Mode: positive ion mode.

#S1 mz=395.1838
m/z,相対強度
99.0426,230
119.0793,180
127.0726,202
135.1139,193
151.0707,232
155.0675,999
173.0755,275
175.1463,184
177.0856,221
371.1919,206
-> No confident formula. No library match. Retention 590 s.

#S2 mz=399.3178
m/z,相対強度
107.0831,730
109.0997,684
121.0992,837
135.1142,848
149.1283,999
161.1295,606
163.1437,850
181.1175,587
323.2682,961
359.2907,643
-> Candidate ion formulas, none certain: C22H43N2O4+, score 0.14. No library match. Retention 606 s.

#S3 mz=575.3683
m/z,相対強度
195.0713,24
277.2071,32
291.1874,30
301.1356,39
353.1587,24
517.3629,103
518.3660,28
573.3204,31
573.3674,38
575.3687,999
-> No confident formula. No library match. Retention 628 s.

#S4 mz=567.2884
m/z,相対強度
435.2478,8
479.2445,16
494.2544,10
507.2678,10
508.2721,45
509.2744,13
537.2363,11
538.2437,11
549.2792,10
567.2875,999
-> Precursor loses H2O to 549.2792, C2H4O2 to 507.2678, C5H8O4 to 435.2478. Candidate ion formulas, none certain: C35H39N2O5+, score 0.27. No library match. Retention 631 s.

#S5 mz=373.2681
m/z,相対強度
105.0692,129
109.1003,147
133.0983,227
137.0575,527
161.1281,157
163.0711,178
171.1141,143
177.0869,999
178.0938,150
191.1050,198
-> Candidate ion formulas, none certain: C19H37N2O5+, score 0.35. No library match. Retention 637 s.

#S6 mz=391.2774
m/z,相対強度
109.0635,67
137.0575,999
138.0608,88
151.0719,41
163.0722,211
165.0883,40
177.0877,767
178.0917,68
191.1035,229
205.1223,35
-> Candidate ion formulas, none certain: C19H39N2O6+, score 0.27. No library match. Retention 638 s.

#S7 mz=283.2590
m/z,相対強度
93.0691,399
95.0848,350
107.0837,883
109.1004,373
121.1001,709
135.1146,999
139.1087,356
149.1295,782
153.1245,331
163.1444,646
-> No confident formula. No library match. Retention 645 s.

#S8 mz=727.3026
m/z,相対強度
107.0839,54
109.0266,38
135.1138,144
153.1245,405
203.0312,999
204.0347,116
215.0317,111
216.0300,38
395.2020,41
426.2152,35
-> Best ion formula, uncertain: C42H47O11+. This ion alone may not settle the call. Some main peaks are unassigned, so the spectrum may be mixed. Retention 655 s.

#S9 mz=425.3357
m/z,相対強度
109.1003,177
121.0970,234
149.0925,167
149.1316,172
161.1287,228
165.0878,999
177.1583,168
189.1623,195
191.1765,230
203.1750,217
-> Best ion formula, uncertain: C29H45O2+. A better scan would help confirm this. Some main peaks are unassigned, so the spectrum may be mixed. Retention 656 s.

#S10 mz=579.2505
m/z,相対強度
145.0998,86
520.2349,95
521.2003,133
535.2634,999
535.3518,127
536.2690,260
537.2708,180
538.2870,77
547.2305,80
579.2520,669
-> Precursor loses CO2 to 535.2634. No confident formula. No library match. Retention 661 s.

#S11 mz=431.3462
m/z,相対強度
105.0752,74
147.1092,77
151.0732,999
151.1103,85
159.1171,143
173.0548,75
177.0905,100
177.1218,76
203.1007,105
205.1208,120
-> Candidate ion formulas, none certain: C23H47N2O5+, score 0.20. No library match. Retention 680 s.

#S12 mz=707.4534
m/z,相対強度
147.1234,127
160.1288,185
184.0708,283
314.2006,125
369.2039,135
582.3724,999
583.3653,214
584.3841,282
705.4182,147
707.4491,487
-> Fragments with one fitting formula: 147.1234 C5H15N4O+. No confident formula. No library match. Retention 704 s.

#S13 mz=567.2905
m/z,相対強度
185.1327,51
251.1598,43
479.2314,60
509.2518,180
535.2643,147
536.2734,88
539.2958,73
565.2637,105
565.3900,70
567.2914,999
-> Precursor loses CO to 539.2958, CH4O to 535.2643. No confident formula. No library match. Retention 722 s.

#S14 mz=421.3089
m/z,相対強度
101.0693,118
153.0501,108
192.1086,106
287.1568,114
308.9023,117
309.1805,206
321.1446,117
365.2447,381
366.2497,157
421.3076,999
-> Precursor loses C4H8 to 365.2447. Fragments with one fitting formula: 101.0693 C4H9N2O+. No confident formula. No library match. Retention 854 s.

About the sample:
Organism or sample type: Homo sapiens
Instrument: maXis
Study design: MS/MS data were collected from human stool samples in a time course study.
Method: maXis instrument, MS/MS
Material: stool
Project: Human Stool Study from Human Stool
